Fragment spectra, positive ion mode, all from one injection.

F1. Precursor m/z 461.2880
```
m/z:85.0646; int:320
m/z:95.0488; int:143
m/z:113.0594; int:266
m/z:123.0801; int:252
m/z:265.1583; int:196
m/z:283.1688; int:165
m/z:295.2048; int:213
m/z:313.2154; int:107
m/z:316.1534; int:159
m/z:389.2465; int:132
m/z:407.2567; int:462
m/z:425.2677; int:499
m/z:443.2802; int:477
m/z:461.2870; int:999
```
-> C27H41O6+; most likely C27H40O6 as [M+H]+. No structure assigned. (p = 0.74). It comes off at 4.3 min.
Annotated peaks: 85.0646 C5H9O+ | 95.0488 C6H7O+ | 113.0594 C6H9O2+ | 123.0801 C8H11O+ | 283.1688 C19H23O2+ | 295.2048 C21H27O+ | 313.2154 C21H29O2+ | 389.2465 C27H33O2+ | 407.2567 C27H35O3+ | 425.2677 C27H37O4+ | 461.2870 precursor

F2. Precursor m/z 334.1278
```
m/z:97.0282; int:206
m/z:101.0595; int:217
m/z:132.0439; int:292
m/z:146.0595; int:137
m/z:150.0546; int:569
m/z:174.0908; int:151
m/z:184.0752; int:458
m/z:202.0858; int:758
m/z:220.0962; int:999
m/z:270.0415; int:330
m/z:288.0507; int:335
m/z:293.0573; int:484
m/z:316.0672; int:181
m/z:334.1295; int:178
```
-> Neutral losses: C5H8O4 to 202.0858. Tentative formulas, best first: C17H20NO6+ (67% of fragment height). Under C17H20NO6+: fragments: 220.0962 C12H14NO3+, 202.0858 C12H12NO2+, 184.0752 C12H10NO+, 174.0908 C11H12NO+, 150.0546 C8H8NO2+, 146.0595 C9H8NO+, 132.0439 C8H6NO+, 101.0595 C5H9O2+, 97.0282 C5H5O2+. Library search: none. It comes off at 4.3 min.

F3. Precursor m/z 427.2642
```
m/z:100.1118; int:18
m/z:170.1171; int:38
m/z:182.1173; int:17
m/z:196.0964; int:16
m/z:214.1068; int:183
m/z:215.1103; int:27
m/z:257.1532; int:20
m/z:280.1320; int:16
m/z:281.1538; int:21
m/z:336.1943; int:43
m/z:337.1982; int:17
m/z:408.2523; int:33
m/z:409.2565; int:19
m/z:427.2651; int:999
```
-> By mass alone: 170.1171 C9H16NO2+, 100.1118 C6H14N+. Tentative formulas, best first: C18H39N2O9+ (56% of fragment height). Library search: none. It comes off at 4.4 min.

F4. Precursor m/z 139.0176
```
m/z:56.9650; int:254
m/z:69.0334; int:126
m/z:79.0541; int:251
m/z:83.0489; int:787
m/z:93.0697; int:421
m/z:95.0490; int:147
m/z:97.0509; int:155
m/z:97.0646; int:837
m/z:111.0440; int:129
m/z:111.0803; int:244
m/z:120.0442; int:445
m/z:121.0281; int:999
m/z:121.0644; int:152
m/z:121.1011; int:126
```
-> Reads as calcium adduct ion (CaC4H7N2O+). A better scan would help confirm this. (p = 0.77). It comes off at 4.4 min.

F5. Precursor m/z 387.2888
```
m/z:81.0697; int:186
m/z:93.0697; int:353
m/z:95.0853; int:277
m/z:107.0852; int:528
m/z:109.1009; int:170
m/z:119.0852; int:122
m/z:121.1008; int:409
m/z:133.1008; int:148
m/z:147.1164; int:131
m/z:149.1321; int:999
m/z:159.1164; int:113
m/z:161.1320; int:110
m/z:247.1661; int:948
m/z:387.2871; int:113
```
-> Tentative composition C25H39O3+. (p = 0.86). It comes off at 4.5 min.
Annotated peaks: 81.0697 C6H9+ | 93.0697 C7H9+ | 95.0853 C7H11+ | 107.0852 C8H11+ | 109.1009 C8H13+ | 119.0852 C9H11+ | 121.1008 C9H13+ | 133.1008 C10H13+ | 147.1164 C11H15+ | 149.1321 C11H17+ | 159.1164 C12H15+ | 161.1320 C12H17+ | 387.2871 precursor

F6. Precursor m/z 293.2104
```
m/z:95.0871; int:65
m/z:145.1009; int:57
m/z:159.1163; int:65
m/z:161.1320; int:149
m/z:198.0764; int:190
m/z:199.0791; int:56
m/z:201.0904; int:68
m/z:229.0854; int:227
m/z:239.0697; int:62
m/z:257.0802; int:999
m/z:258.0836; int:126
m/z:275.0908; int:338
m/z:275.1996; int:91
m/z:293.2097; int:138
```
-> The ion is C18H29O3+. A better scan would help confirm this. Some main peaks are unassigned, so the spectrum may be mixed. It comes off at 4.5 min.

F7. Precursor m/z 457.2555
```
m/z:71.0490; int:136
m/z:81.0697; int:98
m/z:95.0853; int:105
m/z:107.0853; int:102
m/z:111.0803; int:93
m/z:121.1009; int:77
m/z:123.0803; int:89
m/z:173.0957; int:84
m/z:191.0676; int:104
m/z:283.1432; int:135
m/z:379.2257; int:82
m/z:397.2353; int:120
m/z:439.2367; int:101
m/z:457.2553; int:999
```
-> C25H38NaO6+; most likely C25H38O6 as [M+Na]+. No structure assigned. A better scan would help confirm this. (p = 0.70). It comes off at 4.6 min.
Annotated peaks: 71.0490 C4H7O+ | 81.0697 C6H9+ | 95.0853 C7H11+ | 107.0853 C8H11+ | 111.0803 C7H11O+ | 121.1009 C9H13+ | 123.0803 C8H11O+ | 173.0957 C12H13O+ | 191.0676 C9H12NaO3+ | 379.2257 C25H31O3+ | 457.2553 precursor

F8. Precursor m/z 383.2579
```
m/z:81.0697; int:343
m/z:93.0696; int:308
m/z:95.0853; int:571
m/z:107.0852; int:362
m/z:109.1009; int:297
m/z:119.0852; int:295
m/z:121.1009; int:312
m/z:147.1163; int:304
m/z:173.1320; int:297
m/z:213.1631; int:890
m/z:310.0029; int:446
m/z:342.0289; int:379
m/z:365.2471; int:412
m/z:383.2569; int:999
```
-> Neutral losses: H2O to 365.2471. By mass alone: 173.1320 C13H17+, 147.1163 C11H15+, 121.1009 C9H13+, 119.0852 C9H11+, 109.1009 C8H13+, 107.0852 C8H11+, 95.0853 C7H11+, 93.0696 C7H9+, 81.0697 C6H9+. No confident formula. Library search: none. It comes off at 4.6 min.

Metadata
Organism or sample type: Alternaria
Mass spectrometer: Q Exactive
Study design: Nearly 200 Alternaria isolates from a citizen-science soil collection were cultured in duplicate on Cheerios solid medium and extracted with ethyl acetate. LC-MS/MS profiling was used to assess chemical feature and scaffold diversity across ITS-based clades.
Material: fungal culture extract
Method: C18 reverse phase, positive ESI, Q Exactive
Time: 3 weeks
Extract: ethyl acetate
Data set: Chemical and Genetic Fungal Diversity
Accession: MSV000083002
